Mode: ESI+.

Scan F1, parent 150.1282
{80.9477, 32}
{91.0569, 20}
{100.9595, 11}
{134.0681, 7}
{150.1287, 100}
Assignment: Best ion formula, uncertain: C10H16N+. It comes off at 815 s.

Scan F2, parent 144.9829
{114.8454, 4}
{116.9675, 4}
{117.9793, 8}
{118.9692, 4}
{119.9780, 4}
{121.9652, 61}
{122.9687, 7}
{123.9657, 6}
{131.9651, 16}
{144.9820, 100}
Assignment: Reads as inorganic or metal-containing ion. It comes off at 702 s.

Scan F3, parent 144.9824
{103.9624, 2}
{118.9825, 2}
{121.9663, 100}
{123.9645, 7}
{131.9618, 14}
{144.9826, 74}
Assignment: Reads as inorganic or metal-containing ion. It comes off at 770 s.

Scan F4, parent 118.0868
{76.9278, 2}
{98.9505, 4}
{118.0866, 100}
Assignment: Best ion formula, uncertain: C5H12NO2+. A better scan would help confirm this. It comes off at 713 s.

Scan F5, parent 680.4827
{327.0799, 17}
{383.1407, 18} [C22H24O4P+]
{439.2031, 29} [C26H32O4P+]
{495.2672, 61} [C30H40O4P+]
{496.2640, 11} [C29H39NO4P+]
{551.3303, 37} [C34H48O4P+]
{552.3317, 17}
{607.3921, 39} [C38H56O4P+ (C4H11N lost)]
{608.3975, 19}
{663.4539, 100} [C42H64O4P+ (NH3 lost)]
{664.4559, 35}
{665.4769, 6}
{677.4103, 15}
{678.4192, 7}
Assignment: Likely Tris(2,4-di-tert-butylphenyl)phosphate, CC(C)(C)c1ccc(OP(=O)(Oc2ccc(C(C)(C)C)cc2C(C)(C)C)Oc2ccc(C(C)(C)C)cc2C(C)(C)C)c(C(C)(C)C)c1 (C42H63O4P, [M+NH4]+). It comes off at 778 s.
Chance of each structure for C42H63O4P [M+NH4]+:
Tris(2,4-di-tert-butylphenyl)phosphate, CC(C)(C)c1ccc(OP(=O)(Oc2ccc(C(C)(C)C)cc2C(C)(C)C)Oc2ccc(C(C)(C)C)cc2C(C)(C)C)c(C(C)(C)C)c1 (0.79)
not listed (0.21)

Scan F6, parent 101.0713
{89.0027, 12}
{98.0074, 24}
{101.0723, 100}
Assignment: Best ion formula, uncertain: C4H9N2O+. A better scan would help confirm this. It comes off at 709 s.

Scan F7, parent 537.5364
{80.9482, 3}
{281.2975, 8} [C18H37N2+]
{282.2803, 100} [C18H36NO+]
{283.2817, 20}
{299.3073, 22} [C18H39N2O+]
{300.3100, 4}
{537.5368, 55} [C34H69N2O2+ (precursor)]
Assignment: Best ion formula, uncertain: C34H69N2O2+. This ion alone may not settle the call. It comes off at 762 s.

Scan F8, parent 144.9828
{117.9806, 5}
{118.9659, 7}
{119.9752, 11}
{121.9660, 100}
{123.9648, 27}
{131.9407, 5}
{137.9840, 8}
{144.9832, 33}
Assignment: Reads as inorganic or metal-containing ion. It comes off at 733 s.

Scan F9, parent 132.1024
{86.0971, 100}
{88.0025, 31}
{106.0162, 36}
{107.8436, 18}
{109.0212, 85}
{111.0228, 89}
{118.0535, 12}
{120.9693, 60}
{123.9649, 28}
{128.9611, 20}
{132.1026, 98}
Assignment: Likely formula C6H13NO2 ([M+H]+, ion C6H14NO2+). Much of the strong signal is not assigned to this ion. It comes off at 747 s.

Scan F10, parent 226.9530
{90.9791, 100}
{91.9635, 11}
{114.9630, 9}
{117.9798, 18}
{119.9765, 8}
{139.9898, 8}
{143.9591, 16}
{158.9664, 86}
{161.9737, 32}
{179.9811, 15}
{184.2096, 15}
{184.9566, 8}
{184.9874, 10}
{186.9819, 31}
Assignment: Reads as inorganic or metal-containing ion. It comes off at 813 s.

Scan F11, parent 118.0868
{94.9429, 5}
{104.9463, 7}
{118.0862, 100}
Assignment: Best ion formula, uncertain: C5H12NO2+. A better scan would help confirm this. It comes off at 744 s.

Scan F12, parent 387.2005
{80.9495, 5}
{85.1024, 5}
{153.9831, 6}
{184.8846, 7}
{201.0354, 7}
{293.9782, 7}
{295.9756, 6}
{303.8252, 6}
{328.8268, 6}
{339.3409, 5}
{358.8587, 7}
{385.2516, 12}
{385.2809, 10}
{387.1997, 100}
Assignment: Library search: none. No confident formula. Small ions: 85.1024 C6H13+. It comes off at 698 s.

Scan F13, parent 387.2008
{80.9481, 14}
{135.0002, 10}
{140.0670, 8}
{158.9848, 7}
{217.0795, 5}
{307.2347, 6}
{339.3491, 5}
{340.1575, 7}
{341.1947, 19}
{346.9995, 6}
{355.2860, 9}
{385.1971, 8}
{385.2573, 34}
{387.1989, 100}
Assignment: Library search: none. No confident formula. Losses from the precursor: CH2O2 to 341.1947, HPO3 to 307.2347. It comes off at 734 s.

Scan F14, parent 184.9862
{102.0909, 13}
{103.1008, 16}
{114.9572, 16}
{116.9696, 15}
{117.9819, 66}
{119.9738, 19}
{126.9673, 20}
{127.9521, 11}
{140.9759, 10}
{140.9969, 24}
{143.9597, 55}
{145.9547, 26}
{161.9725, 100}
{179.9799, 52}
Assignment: Reads as inorganic or metal-containing ion. It comes off at 828 s.

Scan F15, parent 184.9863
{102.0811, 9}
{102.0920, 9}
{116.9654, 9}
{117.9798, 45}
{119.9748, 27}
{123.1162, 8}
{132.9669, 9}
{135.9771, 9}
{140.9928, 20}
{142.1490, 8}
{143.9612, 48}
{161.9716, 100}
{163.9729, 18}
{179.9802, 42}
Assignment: Reads as inorganic or metal-containing ion. It comes off at 796 s.

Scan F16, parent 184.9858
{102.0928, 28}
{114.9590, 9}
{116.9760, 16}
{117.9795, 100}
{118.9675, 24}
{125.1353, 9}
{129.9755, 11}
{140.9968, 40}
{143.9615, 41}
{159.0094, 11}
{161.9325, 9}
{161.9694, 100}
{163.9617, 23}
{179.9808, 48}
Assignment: Reads as inorganic or metal-containing ion. It comes off at 729 s.

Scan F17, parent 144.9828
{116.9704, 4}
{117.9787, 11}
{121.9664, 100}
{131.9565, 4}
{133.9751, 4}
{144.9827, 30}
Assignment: Reads as inorganic or metal-containing ion. It comes off at 700 s.

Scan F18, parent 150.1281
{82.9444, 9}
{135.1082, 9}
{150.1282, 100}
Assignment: Best ion formula, uncertain: C10H16N+. A better scan would help confirm this. It comes off at 748 s.

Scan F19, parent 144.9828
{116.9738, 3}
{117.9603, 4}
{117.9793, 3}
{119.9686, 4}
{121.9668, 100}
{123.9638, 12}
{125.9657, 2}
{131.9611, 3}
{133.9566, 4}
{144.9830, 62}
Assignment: Reads as inorganic or metal-containing ion. It comes off at 834 s.

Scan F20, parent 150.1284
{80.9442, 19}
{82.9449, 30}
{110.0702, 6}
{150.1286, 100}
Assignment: Composition C10H16N+; not identified further. A better scan would help confirm this. It comes off at 784 s.

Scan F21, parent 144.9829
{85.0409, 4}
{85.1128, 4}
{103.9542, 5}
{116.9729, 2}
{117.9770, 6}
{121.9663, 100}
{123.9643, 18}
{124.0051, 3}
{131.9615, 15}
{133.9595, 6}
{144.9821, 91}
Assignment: Reads as inorganic or metal-containing ion. It comes off at 833 s.

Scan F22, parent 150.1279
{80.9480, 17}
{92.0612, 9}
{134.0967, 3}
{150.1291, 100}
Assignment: Composition C10H16N+; not identified further. It comes off at 816 s.

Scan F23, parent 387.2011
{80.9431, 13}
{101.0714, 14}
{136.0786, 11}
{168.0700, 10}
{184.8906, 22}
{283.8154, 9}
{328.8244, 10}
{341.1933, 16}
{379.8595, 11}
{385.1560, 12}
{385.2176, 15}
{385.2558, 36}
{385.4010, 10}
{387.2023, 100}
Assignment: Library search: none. No confident formula. Losses from the precursor: CH2O2 to 341.1933. Small ions: 101.0714 C4H9N2O+. It comes off at 699 s.

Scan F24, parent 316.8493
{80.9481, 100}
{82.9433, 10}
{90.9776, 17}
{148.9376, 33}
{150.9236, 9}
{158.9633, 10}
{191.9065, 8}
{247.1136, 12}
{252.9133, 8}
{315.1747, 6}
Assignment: Reads as inorganic or metal-containing ion. It comes off at 788 s.

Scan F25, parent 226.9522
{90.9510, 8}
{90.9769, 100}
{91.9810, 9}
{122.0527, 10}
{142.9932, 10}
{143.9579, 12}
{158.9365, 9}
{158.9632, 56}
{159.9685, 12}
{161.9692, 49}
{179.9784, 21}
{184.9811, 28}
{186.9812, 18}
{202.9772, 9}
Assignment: Reads as inorganic or metal-containing ion. It comes off at 814 s.

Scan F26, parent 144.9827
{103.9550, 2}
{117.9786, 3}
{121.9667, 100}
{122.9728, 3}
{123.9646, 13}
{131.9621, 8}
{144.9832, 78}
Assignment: Reads as inorganic or metal-containing ion. It comes off at 800 s.

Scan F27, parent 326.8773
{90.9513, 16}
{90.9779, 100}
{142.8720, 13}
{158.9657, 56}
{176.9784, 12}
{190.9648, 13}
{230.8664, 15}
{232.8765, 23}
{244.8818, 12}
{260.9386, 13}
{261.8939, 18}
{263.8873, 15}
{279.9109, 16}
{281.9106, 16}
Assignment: Reads as inorganic or metal-containing ion. A better scan would help confirm this. It comes off at 838 s.

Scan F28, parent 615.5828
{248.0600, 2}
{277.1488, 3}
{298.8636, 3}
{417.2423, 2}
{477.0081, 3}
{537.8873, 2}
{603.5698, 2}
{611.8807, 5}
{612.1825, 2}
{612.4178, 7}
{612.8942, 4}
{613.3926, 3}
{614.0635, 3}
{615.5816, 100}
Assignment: Best ion formula, uncertain: C38H76N2NaO2+. This ion alone may not settle the call. It comes off at 741 s.

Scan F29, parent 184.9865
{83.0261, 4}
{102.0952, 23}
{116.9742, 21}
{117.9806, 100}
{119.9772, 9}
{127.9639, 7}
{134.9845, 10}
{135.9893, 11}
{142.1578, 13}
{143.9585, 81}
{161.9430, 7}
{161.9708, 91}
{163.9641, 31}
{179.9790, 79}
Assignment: Reads as inorganic or metal-containing ion. It comes off at 827 s.

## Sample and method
Organism: Mus musculus
Instrument: Bruker impact HD (Q-TOF)
Preparation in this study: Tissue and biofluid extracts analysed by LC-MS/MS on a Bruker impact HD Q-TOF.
Sample metadata: treatment: poly(I:C) (maternal immune stimulation); material: serum; time: embryonic day 17.5
Title: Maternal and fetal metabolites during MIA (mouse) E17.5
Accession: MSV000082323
